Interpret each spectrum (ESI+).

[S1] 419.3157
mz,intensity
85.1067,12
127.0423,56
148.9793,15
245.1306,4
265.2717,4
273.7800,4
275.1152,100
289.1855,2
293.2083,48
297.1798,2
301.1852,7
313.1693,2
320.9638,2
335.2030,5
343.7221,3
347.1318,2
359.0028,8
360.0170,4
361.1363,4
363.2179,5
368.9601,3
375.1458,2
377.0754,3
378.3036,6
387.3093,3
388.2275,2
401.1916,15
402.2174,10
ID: Tentative composition C26H43O4+. This scan alone may not settle the call. Much of the strong signal is not assigned to this ion. Eluted at 523 s.

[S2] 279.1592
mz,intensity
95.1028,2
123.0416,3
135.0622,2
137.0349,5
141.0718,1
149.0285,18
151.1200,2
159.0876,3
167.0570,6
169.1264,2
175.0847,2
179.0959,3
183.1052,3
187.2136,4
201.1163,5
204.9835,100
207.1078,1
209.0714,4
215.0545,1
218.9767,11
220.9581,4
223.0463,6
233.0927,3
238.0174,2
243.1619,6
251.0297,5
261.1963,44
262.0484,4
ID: The ion is C16H23O4+. This scan alone may not settle the call. Much of the strong signal is not assigned to this ion. Eluted at 537 s.

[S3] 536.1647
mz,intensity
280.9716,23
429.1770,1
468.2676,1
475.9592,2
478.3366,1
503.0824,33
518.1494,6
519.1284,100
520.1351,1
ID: Reads as siloxane background ion. This scan alone may not settle the call. Eluted at 550 s.

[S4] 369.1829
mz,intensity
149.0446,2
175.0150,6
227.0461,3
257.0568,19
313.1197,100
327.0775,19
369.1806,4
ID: Losses from the precursor: C4H8 to 313.1197. Ranked ion formulas (unconfirmed): C19H30O5P+ (82% of fragment height). The first would be C19H29O5P as [M+H]+. Under C19H30O5P+: assigned ions: 313.1197 C15H22O5P+, 257.0568 C11H14O5P+, 175.0150 C6H8O4P+. Eluted at 552 s.

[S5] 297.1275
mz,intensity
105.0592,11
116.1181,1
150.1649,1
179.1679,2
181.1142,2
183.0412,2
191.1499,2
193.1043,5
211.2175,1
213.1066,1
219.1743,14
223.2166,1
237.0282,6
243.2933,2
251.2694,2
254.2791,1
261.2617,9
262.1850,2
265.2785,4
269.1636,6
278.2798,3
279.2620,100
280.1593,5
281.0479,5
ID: The ion is C22H17O+. This scan alone may not settle the call. Much of the strong signal is not assigned to this ion. Eluted at 525 s.

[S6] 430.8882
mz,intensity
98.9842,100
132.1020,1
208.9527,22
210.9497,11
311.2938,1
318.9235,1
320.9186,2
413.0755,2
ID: Reads as inorganic or metal-containing ion. Eluted at 579 s.

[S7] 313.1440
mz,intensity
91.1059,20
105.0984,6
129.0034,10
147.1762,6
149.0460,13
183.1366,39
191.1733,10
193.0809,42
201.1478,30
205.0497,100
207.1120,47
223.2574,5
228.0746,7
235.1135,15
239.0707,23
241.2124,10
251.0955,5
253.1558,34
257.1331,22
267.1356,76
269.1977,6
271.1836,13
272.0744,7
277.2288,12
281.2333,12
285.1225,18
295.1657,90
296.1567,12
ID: Tentative composition C19H21O4+. Eluted at 542 s.

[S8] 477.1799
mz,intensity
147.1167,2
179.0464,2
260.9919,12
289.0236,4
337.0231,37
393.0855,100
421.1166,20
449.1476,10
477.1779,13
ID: Tentative composition C21H35O8P2+. This scan alone may not settle the call. Eluted at 572 s.
Chance of each structure for C21H34O8P2 [M+H]+: CCOP1(=O)OCC2(CO1)COP(=O)(Oc1ccc(C(C)(C)C)cc1C(C)(C)C)OC2 (in silico): 7%; CCOP1(=O)OCC2(CO1)COP(=O)(Oc1c(C(C)(C)C)cccc1C(C)(C)C)OC2 (in silico): 3%; none of these: 90%
Peak formulas, by exact mass: 477.1779: C21H35O8P2+ (precursor); 449.1476: C19H31O8P2+ (C2H4 lost); 421.1166: C17H27O8P2+ (C4H8 lost); 393.0855: C15H23O8P2+ (C6H12 lost); 337.0231: C11H15O8P2+; 260.9919: C5H11O8P2+

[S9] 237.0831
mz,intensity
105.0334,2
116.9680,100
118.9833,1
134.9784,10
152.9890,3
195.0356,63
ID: Reads as calcium adduct ion (CaC8H21O3S+). Eluted at 558 s.

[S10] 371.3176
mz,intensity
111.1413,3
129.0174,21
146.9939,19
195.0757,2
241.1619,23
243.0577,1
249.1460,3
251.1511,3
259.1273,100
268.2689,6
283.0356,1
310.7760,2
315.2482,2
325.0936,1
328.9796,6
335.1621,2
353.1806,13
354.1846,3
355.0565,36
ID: The ion is C22H43O4+. This scan alone may not settle the call. Much of the strong signal is not assigned to this ion. Eluted at 534 s.

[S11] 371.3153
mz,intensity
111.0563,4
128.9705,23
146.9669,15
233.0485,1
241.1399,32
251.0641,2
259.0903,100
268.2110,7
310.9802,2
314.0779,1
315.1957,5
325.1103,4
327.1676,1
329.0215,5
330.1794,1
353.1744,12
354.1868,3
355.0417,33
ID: The ion is C22H43O4+. This scan alone may not settle the call. Much of the strong signal is not assigned to this ion. Eluted at 602 s.

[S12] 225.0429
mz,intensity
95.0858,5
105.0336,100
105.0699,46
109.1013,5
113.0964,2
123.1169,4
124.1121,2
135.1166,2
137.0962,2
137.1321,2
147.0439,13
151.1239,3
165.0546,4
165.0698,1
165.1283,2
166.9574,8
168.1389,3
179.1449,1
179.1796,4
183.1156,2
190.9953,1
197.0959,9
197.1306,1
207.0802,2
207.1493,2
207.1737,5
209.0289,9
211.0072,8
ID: Low-mass fragments fit 105.0699 C8H9+. Ranked ion formulas (unconfirmed): C10H10ClN2O2+ (37% of fragment height). Eluted at 609 s.

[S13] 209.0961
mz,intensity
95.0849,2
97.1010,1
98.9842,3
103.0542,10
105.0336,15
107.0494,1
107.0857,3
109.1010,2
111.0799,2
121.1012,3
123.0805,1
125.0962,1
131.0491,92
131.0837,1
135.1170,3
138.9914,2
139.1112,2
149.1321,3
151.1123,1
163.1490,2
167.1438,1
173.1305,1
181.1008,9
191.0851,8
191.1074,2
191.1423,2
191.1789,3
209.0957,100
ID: [M+H]+ of C15H12O; best candidate, uncertain: Chalcone, O=C(C=Cc1ccccc1)c1ccccc1. Eluted at 514 s.
Chance of each structure for C15H12O [M+H]+: Chalcone, O=C(C=Cc1ccccc1)c1ccccc1: 50%; none of these: 50%
Peak formulas, by exact mass: 209.0957: C15H13O+ (precursor); 191.0851: C15H11+ (H2O lost); 181.1008: C14H13+ (CO lost); 131.0491: C9H7O+ (C6H6 lost); 105.0336: C7H5O+; 103.0542: C8H7+

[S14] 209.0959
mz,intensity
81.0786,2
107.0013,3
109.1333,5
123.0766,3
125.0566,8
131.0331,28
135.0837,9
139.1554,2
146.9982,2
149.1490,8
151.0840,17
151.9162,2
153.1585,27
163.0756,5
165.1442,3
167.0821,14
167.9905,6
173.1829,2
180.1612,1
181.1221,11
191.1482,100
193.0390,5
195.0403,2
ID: The ion is C15H13O+. This scan alone may not settle the call. Much of the strong signal is not assigned to this ion. Eluted at 588 s.

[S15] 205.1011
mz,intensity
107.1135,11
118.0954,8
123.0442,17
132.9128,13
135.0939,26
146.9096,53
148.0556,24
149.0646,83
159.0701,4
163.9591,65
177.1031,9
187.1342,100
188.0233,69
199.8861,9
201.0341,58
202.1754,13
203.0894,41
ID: The ion is C16H13+. Another ion of the same compound would help confirm this. Much of the strong signal is not assigned to this ion. Eluted at 541 s.

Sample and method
Organism: Homo sapiens
Mass spectrometer: LTQ Orbitrap Velos
Study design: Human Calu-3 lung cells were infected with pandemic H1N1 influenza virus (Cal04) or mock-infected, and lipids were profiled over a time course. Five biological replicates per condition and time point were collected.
Strain: Calu-3
Method: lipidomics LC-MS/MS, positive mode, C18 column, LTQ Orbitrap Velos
Material: cultured lung cells, lipid extract
Extract: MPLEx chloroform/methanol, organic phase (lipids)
Time: 12 h
Treatment: mock infection
Data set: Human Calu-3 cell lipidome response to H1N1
